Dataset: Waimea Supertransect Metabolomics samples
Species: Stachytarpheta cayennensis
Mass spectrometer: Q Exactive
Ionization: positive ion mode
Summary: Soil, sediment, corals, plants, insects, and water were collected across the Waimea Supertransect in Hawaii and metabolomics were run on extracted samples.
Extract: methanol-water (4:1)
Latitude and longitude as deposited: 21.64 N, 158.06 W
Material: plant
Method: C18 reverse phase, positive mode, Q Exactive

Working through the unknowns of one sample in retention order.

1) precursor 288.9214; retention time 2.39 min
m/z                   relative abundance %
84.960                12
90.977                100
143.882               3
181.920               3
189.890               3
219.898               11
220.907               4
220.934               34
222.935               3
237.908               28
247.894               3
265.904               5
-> Reads as inorganic or metal-containing ion. Confidence 0.80.

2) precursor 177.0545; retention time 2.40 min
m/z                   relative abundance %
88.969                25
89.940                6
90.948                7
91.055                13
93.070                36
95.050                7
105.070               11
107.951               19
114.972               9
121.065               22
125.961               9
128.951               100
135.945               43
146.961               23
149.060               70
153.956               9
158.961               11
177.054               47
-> Ion formula probably C10H9O3+. Possibly formed in the source. Some main peaks are unassigned, so the spectrum may be mixed.

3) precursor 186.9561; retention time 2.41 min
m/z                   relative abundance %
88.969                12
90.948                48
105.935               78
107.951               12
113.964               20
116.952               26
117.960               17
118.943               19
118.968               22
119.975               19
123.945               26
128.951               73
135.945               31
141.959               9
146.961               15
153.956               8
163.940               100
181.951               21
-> Reads as inorganic or metal-containing ion. Confidence 0.80.

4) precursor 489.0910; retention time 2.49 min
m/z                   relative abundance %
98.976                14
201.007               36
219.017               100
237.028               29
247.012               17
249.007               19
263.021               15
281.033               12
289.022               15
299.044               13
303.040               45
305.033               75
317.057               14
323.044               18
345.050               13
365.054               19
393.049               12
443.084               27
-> Reads as metal adduct ion. Confidence 0.58.

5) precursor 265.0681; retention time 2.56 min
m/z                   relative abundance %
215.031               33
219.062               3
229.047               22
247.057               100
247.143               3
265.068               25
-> Ion formula probably C11H14NaO6+. Confidence 0.68.
Possible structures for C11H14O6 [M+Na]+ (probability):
- COC(=O)C1=COC(O)C2C(CO)=CCC12O (in silico) (0.11)
- COC(=O)C1=COC(O)=C2C(C)(O)CCC12O (0.06)
- COC(=O)C1=COC(O)C2C(C)=CC(O)C12O (0.06)
- COC(=O)C1=COC(O)C2C1C=CC2(O)CO (0.05)
- something else (0.72)
Fragment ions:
- 247.057 C11H12NaO5+ loss of H2O
- 265.068 C11H14NaO6+ (precursor)

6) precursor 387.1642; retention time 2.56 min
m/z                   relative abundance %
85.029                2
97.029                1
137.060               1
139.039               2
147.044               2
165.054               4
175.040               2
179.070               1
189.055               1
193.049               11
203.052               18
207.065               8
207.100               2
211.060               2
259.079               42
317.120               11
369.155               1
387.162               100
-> Ion formula probably C16H28NaO9+. Confidence 0.59.
Fragment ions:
- 85.029 C4H5O2+
- 147.044 C9H7O2+
- 165.054 C9H9O3+
- 193.049 C10H9O4+ loss of C6H19NaO5
- 203.052 C6H12NaO6+ loss of C10H16O3
- 207.065 C11H11O4+ loss of C5H17NaO5
- 207.100 C10H16NaO3+ loss of C6H12O6
- 211.060 C10H11O5+ loss of C6H17NaO4
- 259.079 C9H16NaO7+ loss of C7H12O2
- 317.120 C12H22NaO8+ loss of C4H6O
- 387.162 C16H28NaO9+ (precursor)

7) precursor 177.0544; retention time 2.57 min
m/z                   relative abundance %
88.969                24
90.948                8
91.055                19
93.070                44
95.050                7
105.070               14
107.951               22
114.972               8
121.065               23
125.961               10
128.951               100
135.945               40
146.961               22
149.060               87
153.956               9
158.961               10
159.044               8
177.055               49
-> Ion formula probably C10H9O3+.

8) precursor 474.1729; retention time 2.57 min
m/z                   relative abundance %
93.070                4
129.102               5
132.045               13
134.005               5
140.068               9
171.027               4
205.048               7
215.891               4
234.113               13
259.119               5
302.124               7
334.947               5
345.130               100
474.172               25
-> [M+H]+ of C20H23N7O7; best candidate, uncertain: Folinic acid, Nc1nc(=O)c2c([nH]1)NCC(CNc1ccc(C(=O)NC(CCC(=O)O)C(=O)O)cc1)N2C=O. Confidence 0.55.
Possible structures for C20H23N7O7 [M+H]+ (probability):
- Folinic acid, Nc1nc(=O)c2c([nH]1)NCC(CNc1ccc(C(=O)NC(CCC(=O)O)C(=O)O)cc1)N2C=O (0.55)
- CN1C(=O)c2nc(N)nc(=O)n2CC1CNc1ccc(C(=O)NC(CCC(=O)O)C(=O)O)cc1 (0.15)
- 10-Formyltetrahydrofolate, Nc1nc2c(c(=O)[nH]1)NC(CN(C=O)c1ccc(C(=O)NC(CCC(=O)O)C(=O)O)cc1)CN2 (0.05)
- Nc1nc(O)c2c(n1)NC(CNc1ccc(C(=O)NC(CCC(=O)O)C(=O)O)cc1)CN2C=O (0.05)
- something else (0.20)
Fragment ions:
- 129.102 C6H13N2O+
- 132.045 C8H6NO+
- 234.113 C13H16NO3+
- 259.119 C13H15N4O2+
- 345.130 C15H17N6O4+ loss of C5H7NO3
- 474.172 C20H24N7O7+ (precursor)
